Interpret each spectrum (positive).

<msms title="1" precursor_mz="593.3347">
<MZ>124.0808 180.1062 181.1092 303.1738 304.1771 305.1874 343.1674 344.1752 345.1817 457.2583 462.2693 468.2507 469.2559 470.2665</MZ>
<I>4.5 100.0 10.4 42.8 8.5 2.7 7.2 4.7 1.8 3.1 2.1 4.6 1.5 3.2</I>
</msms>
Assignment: The ion is C33H45N4O6+. Retention time: 5.6 min.

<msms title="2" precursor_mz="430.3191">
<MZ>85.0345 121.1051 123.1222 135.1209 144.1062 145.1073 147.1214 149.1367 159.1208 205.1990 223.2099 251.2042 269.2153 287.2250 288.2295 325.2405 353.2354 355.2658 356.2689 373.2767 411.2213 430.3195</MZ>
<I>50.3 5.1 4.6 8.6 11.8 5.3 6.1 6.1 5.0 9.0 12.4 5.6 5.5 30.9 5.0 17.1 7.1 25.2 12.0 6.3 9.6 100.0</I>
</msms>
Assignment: Best ion formula, uncertain: C23H44NO6+. A better scan would help confirm this. Retention time: 5.4 min.

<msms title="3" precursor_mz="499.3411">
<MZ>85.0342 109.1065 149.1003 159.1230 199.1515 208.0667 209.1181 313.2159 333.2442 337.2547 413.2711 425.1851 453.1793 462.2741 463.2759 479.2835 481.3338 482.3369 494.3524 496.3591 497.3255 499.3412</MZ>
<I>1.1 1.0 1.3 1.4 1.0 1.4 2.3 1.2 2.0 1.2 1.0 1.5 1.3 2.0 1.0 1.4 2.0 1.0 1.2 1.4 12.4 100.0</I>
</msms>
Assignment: Best ion formula, uncertain: C29H48NaO5+. A better scan would help confirm this. Retention time: 5.6 min.

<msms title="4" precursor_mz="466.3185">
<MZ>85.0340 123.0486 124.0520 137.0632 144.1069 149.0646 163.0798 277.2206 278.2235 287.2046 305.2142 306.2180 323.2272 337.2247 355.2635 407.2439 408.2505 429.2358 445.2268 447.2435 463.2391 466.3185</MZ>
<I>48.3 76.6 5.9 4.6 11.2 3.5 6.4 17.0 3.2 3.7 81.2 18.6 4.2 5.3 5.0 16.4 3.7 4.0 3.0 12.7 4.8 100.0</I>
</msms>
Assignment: The ion is C26H44NO6+. Retention time: 5.2 min.

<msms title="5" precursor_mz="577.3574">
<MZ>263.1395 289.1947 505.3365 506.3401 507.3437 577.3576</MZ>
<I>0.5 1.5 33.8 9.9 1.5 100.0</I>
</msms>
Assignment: Likely formula C27H54O11 ([M+Na]+, ion C27H54NaO11+). Likely class: Organooxygen compounds. This ion alone may not settle the call. Retention time: 5.4 min.

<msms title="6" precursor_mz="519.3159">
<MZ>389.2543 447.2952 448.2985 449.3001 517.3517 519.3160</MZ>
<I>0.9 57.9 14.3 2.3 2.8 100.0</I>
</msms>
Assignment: Likely formula C24H48O10 ([M+Na]+, ion C24H48NaO10+). Likely class: Carboxylic acids and derivatives. Retention time: 5.1 min.
Possible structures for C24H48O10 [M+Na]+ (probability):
- CC(O)COC(C)COC(C)COC(C)COC(C)COC(C)COC(C)COCCC(=O)O: 0.22
- CC(O)COC(C)COC(C)COC(C)COC(C)COC(C)COC(C)COC(C)C(=O)O (in silico): 0.04
- CCCCCCCOCCOCCOCCOCCOCCOCCOCCOCCC(=O)O: 0.03
- CC(CO)OCC(C)OCC(C)OCC(C)OCC(C)OCC(C)OCC(C)OCCC(=O)O (in silico): 0.03
- none of these: 0.68

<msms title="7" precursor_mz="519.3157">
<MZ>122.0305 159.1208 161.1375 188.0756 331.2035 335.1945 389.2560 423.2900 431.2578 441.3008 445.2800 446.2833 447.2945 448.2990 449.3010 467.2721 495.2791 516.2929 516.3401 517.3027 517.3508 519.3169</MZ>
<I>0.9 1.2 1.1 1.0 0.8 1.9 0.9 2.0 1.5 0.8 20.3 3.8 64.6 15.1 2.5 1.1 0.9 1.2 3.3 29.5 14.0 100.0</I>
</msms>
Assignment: Likely formula C24H48O10 ([M+Na]+, ion C24H48NaO10+). Likely class: Carboxylic acids and derivatives. A better scan would help confirm this. Retention time: 5.3 min.
Possible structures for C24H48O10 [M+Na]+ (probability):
- CC(O)COC(C)COC(C)COC(C)COC(C)COC(C)COC(C)COCCC(=O)O: 0.16
- CC(O)COC(C)COC(C)COC(C)COC(C)COC(C)COC(C)COC(C)C(=O)O (in silico): 0.03
- none of these: 0.81

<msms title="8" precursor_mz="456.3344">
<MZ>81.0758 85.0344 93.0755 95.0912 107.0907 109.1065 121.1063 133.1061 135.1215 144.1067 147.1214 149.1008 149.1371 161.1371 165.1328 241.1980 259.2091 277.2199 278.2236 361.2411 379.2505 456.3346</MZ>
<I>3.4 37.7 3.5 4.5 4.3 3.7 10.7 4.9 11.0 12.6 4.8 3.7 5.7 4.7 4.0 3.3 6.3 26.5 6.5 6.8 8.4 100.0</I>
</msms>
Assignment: Best ion formula, uncertain: C25H46NO6+. Retention time: 5.6 min.

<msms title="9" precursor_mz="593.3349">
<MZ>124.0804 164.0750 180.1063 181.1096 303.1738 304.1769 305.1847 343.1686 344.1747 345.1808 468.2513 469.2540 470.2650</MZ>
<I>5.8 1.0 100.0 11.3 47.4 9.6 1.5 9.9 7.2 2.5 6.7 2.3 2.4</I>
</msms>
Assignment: The ion is C33H45N4O6+. Retention time: 5.5 min.

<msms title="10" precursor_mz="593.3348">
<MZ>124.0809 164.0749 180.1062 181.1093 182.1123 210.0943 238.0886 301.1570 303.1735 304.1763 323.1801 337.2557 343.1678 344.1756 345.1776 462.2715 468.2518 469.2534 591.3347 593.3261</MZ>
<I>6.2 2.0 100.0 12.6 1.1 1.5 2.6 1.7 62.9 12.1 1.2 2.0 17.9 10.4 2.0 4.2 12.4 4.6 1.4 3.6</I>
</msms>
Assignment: The ion is C33H45N4O6+. Retention time: 5.4 min.

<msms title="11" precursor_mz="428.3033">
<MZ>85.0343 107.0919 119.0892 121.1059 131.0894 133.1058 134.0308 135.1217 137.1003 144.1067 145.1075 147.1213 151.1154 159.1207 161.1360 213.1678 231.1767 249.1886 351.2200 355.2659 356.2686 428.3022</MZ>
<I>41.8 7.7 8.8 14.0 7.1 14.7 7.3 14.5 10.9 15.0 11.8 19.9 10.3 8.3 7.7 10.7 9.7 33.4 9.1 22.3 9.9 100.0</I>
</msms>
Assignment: Best ion formula, uncertain: C23H42NO6+. A better scan would help confirm this. Much of the strong signal is not assigned to this ion. Retention time: 5.2 min.

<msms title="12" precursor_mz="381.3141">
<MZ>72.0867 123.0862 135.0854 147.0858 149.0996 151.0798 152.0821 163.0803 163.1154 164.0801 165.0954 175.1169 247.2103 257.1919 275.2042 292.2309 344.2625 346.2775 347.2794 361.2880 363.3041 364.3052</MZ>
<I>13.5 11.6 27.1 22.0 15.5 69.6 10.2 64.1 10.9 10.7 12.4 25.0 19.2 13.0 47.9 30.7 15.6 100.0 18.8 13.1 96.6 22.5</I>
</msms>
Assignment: Best ion formula, uncertain: C22H41N2O3+. A better scan would help confirm this. Much of the strong signal is not assigned to this ion. Retention time: 5.3 min.

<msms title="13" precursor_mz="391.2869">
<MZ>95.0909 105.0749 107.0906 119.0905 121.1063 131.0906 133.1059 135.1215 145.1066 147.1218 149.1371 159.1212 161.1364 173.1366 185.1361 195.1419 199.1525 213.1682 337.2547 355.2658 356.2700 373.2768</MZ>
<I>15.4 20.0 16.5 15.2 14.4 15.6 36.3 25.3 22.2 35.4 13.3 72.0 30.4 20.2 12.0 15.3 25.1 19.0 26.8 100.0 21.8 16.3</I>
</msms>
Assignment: The ion is C24H39O4+. A better scan would help confirm this. Much of the strong signal is not assigned to this ion. Retention time: 5.2 min.

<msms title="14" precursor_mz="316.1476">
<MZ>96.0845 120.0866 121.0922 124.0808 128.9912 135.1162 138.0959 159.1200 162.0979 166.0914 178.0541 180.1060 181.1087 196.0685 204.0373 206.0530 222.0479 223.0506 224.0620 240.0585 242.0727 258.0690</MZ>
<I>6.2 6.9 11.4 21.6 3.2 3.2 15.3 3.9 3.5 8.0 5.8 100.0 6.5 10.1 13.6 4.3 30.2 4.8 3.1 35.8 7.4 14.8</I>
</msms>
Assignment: Reads as calcium adduct ion (CaC13H26NO5+). Retention time: 5.4 min.

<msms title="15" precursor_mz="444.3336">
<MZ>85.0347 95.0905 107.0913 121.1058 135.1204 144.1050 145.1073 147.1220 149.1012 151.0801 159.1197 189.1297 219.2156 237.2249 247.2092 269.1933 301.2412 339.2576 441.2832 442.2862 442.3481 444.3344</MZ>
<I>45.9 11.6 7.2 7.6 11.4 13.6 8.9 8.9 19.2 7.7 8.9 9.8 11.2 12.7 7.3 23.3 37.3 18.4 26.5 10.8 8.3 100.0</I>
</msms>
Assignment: Best ion formula, uncertain: C24H46NO6+. This ion alone may not settle the call. Retention time: 5.6 min.

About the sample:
Species: Mus musculus
Instrument: impact
Health: healthy
Infection phase: post
Treatment: uninfected control
Method: LC-MS C18 positive ESI, maXis Impact
Latitude and longitude as deposited: 32.84 N, 117.26 W
Extract: 50% methanol
Material: feces
Time: day 90 post-infection
Tags: Chagas, fecal, Trypanosoma cruzi
Repository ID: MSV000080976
